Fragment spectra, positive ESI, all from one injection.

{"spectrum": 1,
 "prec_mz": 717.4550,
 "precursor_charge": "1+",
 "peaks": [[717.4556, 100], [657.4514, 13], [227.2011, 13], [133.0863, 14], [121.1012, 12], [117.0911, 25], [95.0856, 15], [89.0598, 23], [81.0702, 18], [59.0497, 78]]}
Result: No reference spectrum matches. Candidate ion formulas, none certain: C41H65O10+, score 0.54. If right, neutral C41H64O10, [M+H]+. Under C41H65O10+: fragment formulas: 227.2011 C14H27O2+, 121.1012 C9H13+, 117.0911 C6H13O2+, 95.0856 C7H11+, 81.0702 C6H9+, 59.0497 C3H7O+. RT = 8.9 min

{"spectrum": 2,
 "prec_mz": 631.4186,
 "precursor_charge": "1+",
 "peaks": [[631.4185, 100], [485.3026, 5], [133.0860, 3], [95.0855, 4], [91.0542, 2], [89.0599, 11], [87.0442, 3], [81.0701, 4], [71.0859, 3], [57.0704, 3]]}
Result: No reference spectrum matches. Formula: undetermined. Fragments with one fitting formula: 95.0855 C7H11+, 91.0542 C7H7+, 89.0599 C4H9O2+, 87.0442 C4H7O2+, 81.0701 C6H9+, 71.0859 C5H11+, 57.0704 C4H9+. RT = 8.8 min

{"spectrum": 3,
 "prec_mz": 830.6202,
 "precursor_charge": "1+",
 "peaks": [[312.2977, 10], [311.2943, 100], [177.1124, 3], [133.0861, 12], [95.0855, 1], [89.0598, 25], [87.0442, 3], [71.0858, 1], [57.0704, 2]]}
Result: Likely CCCCCCCCCCCCCCCCCC(=O)OCCOCCOCCOCCOCCOCCOCCOCCOCCOCCOCCOCCO or a close isomer (C42H84O14, [M+NH4]+). Class: Fatty Acyls. RT = 8.7 min.
Possible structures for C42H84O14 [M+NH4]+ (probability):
CCCCCCCCCCCCCCCCCC(=O)OCCOCCOCCOCCOCCOCCOCCOCCOCCOCCOCCOCCO 73%
other 27%
Peaks:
m/z 89.0598 C4H9O2+
m/z 311.2943 C20H39O2+

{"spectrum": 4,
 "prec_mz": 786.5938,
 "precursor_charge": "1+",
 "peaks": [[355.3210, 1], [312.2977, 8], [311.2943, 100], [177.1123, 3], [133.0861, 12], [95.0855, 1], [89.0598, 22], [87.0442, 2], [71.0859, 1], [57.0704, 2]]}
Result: [M+NH4]+ of C40H80O13; a weak lead is CCCCCCCCCCCCCCCCCC(=O)OCCOCCOCCOCCOCCOCCOCCOCCOCCOCCOCCO or something close to it. Class: Fatty Acyls. RT = 8.7 min.
Possible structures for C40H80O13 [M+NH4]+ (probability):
CCCCCCCCCCCCCCCCCC(=O)OCCOCCOCCOCCOCCOCCOCCOCCOCCOCCOCCO 68%
other 32%
Peaks:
m/z 89.0598 C4H9O2+
m/z 311.2943 C20H39O2+

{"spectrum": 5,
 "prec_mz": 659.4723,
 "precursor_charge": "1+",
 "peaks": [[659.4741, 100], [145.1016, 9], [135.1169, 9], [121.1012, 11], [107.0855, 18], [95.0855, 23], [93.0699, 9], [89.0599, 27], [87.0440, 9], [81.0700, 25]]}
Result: Ion C34H68NaO10+, likely [M+Na]+ of C34H68O10; structure open. Another ion of the same compound would help confirm this. RT = 8.7 min.
Peaks:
m/z 81.0700 C6H9+
m/z 87.0440 C4H7O2+
m/z 93.0699 C7H9+
m/z 95.0855 C7H11+
m/z 107.0855 C8H11+
m/z 121.1012 C9H13+
m/z 135.1169 C10H15+
m/z 145.1016 C11H13+
m/z 659.4741 precursor

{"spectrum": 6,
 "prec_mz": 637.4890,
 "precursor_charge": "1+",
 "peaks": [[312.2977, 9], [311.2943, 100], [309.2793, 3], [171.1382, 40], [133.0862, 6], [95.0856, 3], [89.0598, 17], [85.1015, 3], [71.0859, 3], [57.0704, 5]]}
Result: [M+H]+ of C34H68O10; a weak lead is CCCCCCCCCCCCCCCCCC(=O)OCCOCCOCCOCCOCCOCCOCCOCCO or something close to it. RT = 8.7 min.
Possible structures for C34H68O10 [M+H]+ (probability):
CCCCCCCCCCCCCCCCCC(=O)OCCOCCOCCOCCOCCOCCOCCOCCO 60%
other 40%
Peaks:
m/z 57.0704 C4H9+
m/z 171.1382 C10H19O2+
m/z 311.2943 C20H39O2+

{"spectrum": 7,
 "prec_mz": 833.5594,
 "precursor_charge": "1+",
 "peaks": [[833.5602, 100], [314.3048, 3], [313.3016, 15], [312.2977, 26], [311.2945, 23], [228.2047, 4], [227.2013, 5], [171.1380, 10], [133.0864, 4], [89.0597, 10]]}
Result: Ion formula probably C42H82NaO14+. Another ion of the same compound would help confirm this. RT = 8.7 min.
Peaks:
m/z 89.0597 C4H9O2+
m/z 171.1380 C10H19O2+
m/z 227.2013 C14H27O2+
m/z 311.2945 C20H39O2+
m/z 833.5602 precursor

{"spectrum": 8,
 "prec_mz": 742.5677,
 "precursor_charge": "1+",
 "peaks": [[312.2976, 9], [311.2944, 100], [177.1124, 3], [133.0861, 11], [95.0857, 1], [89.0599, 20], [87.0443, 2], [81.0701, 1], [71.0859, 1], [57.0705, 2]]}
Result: [M+NH4]+ of C38H76O12; a weak lead is CCCCCCCCCCCCCCCCCC(=O)OCCOCCOCCOCCOCCOCCOCCOCCOCCOCCO or something close to it. RT = 8.8 min.
Possible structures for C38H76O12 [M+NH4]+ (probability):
CCCCCCCCCCCCCCCCCC(=O)OCCOCCOCCOCCOCCOCCOCCOCCOCCOCCO 69%
other 31%
Peaks:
m/z 89.0599 C4H9O2+
m/z 311.2944 C20H39O2+

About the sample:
Sample origin: Homo sapiens
MS platform: Q Exactive
Sample metadata: extract: 90% methanol; method: C18 RP-UHPLC Q Exactive positive; swab type: S1; material: feces
Dataset: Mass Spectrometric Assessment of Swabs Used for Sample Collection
